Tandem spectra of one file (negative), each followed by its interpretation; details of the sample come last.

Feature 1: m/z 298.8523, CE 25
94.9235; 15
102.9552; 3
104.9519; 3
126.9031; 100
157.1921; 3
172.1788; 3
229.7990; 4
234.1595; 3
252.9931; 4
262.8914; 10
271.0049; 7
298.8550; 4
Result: Reads as inorganic or metal-containing ion. RT = 1167 s

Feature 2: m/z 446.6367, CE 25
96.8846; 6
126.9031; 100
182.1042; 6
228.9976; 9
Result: Reads as inorganic or metal-containing ion. RT = 1167 s

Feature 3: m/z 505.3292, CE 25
110.9284; 5
117.9137; 6
417.3354; 5
458.8605; 6
459.1281; 46
459.1922; 8
459.3228; 100 <C32H43O2- loss of CH2O2>
468.1900; 5
Result: Tentative composition C33H45O4-. RT = 1168 s

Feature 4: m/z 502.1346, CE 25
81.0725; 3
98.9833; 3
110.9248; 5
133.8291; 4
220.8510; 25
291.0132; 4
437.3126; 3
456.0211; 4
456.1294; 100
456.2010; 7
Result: Precursor loses CH2O2 to 456.1294. Ranked ion formulas (unconfirmed): C21H28NO11S- (score 0.14, explains 38%). RT = 1171 s

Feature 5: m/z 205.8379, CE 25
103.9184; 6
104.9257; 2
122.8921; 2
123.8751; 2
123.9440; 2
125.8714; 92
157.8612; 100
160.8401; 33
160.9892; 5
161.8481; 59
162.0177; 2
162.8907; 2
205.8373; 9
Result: Reads as inorganic or metal-containing ion. RT = 1170 s

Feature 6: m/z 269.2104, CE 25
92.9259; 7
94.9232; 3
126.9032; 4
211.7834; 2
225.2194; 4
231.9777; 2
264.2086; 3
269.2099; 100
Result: Tentative composition C16H29O3-. A better scan would help confirm this. RT = 1168 s

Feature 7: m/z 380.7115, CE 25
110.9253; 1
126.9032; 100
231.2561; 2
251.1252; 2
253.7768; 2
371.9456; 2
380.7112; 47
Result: Reads as inorganic or metal-containing ion. RT = 1170 s

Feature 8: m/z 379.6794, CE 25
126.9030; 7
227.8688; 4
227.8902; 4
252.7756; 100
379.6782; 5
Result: Reads as inorganic or metal-containing ion. RT = 1166 s

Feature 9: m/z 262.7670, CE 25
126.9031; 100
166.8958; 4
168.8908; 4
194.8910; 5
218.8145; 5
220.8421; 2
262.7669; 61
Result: Reads as inorganic or metal-containing ion. RT = 1171 s

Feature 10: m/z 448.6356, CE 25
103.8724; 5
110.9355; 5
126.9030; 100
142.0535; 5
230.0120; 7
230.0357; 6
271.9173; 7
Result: Reads as inorganic or metal-containing ion. RT = 1167 s

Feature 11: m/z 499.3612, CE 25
97.0645; 9 <C6H9O->
110.9230; 10
125.0952; 82 <C8H13O->
126.9033; 30
144.8807; 8
187.0951; 45
240.8715; 8
243.1219; 41 <C12H19O5->
255.2314; 100 <C16H31O2->
261.1326; 56 <C12H21O6->
275.2514; 9
315.6891; 10
366.7209; 9
499.3628; 41 <C28H51O7- precursor>
Result: Ion formula C28H51O7-; adduct and structure open. A better scan would help confirm this. RT = 1171 s

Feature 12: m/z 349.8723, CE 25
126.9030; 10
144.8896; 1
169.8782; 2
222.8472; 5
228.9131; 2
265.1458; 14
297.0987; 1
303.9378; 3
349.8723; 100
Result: Reads as inorganic or metal-containing ion. RT = 1168 s

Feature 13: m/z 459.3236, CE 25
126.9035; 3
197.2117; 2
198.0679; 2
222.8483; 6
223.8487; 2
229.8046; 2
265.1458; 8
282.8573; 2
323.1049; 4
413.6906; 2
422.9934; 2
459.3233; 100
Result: Tentative composition C32H43O2-. This ion alone may not settle the call. RT = 1167 s

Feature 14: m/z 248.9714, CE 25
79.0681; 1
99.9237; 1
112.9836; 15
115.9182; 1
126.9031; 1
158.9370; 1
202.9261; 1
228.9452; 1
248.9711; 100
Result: Reads as inorganic or metal-containing ion. RT = 1166 s

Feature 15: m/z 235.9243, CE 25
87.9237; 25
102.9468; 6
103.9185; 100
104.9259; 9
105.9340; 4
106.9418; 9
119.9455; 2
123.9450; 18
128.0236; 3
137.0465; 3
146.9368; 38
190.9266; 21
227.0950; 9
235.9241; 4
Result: Reads as inorganic or metal-containing ion. RT = 1170 s

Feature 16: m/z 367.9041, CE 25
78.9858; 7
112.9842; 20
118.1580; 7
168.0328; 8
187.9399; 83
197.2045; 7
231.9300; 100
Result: Reads as inorganic or metal-containing ion. RT = 1169 s

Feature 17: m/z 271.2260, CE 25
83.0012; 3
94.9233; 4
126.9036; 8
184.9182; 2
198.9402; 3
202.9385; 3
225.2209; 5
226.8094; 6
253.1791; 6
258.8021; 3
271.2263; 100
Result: Tentative composition C16H31O3-. A better scan would help confirm this. RT = 1168 s

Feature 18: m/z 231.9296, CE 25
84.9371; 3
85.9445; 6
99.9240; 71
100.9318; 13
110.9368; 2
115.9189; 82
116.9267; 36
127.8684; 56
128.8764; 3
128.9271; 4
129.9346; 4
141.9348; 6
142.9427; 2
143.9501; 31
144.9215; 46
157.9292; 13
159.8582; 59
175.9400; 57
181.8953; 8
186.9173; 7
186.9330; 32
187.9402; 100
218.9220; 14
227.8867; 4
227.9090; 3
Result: Reads as inorganic or metal-containing ion. RT = 1167 s

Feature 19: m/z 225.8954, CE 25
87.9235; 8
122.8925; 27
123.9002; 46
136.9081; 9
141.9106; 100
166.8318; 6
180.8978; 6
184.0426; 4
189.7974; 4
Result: Reads as inorganic or metal-containing ion. RT = 1169 s

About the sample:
Organism or sample type: Mus musculus
MS platform: Thermo Q Exactive Plus Orbitrap
Material: liver
Treatment: high-fat diet
Genotype: LBP overexpression knock-in (LBP KI/KI)
Method: negative mode, reversed phase C18
Time: 16 weeks
Data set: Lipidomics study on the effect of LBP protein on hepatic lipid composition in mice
